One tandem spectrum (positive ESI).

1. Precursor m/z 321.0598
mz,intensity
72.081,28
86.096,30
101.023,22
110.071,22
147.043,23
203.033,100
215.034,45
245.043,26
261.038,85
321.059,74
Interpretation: Losses from the precursor: C2H4O2 to 261.038. Small ions: 101.023 C4H5O3+, 86.096 C5H12N+, 72.081 C4H10N+. Possible markers: 86.096 (leucine or isoleucine immonium). Retention time: 3.4 min.

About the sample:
Source: Mus musculus
Instrument: Q Exactive
Project: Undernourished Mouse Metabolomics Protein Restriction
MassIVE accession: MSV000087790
